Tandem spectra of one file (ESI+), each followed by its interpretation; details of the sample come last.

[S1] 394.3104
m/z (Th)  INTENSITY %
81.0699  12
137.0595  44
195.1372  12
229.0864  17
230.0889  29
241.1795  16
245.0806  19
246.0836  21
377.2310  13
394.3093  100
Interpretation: Small ions: 81.0699 C6H9+. It comes off at 258 s.

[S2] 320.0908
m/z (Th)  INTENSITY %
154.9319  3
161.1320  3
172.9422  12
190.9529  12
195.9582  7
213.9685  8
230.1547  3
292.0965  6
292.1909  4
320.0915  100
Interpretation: Losses from the precursor: CO to 292.0965. It comes off at 253 s.

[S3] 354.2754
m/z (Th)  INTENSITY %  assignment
60.0560  87
67.0545  11  C5H7+
81.0700  11  C6H9+
95.0855  12  C7H11+
123.1169  7  C9H15+
168.1497  9  C9H18N3+
240.1708  7  C12H22N3O2+
277.2162  5  C18H29O2+
295.2267  13  C18H31O3+
354.2770  100  C19H36N3O3+ (precursor)
Interpretation: Ion C19H36N3O3+, likely [M+H]+ of C19H35N3O3; structure open. A better scan would help confirm this. Estimated probability 0.71. It comes off at 271 s.

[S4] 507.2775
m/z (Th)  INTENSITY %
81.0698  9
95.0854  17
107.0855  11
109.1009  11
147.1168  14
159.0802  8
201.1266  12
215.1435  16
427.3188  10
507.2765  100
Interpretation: Small ions: 147.1168 C11H15+, 109.1009 C8H13+, 107.0855 C8H11+, 95.0854 C7H11+, 81.0698 C6H9+. It comes off at 273 s.

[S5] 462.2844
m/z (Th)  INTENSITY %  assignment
69.0701  6  C5H9+
91.0540  9  C7H7+
119.0855  7  C9H11+
137.0596  100  C8H9O2+
232.1326  6  C14H18NO2+
273.1848  9  C18H25O2+
291.1947  12  C18H27O3+
329.1759  7
346.2010  12  C20H28NO4+
462.2849  13  C26H40NO6+ (precursor)
Interpretation: Ion formula probably C26H40NO6+. Estimated probability 0.81. It comes off at 272 s.

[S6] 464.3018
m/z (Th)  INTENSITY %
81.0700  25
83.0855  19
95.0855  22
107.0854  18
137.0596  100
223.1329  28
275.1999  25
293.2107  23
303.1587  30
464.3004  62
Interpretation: Small ions: 107.0854 C8H11+, 95.0855 C7H11+, 83.0855 C6H11+, 81.0700 C6H9+. Tentative formulas, best first: C26H42NO6+ (score 0.36, explains 100%). It comes off at 253 s.

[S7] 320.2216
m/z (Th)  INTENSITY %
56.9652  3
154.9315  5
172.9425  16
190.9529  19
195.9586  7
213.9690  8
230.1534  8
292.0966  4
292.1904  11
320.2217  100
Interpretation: Ion formula probably C19H30NO3+. It comes off at 252 s.

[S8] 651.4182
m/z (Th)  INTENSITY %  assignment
81.0702  8  C6H9+
98.0963  29  C6H12N+
116.1069  100  C6H14NO+
133.1334  88  C6H17N2O+
280.1032  6  C10H18NO8+
651.4192  7  C33H60N2NaO9+ (precursor)
Interpretation: Ion formula probably C33H60N2NaO9+. Estimated probability 0.59. It comes off at 275 s.

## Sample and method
Source given for the study: environmental samples
MS platform: Q Exactive
Sample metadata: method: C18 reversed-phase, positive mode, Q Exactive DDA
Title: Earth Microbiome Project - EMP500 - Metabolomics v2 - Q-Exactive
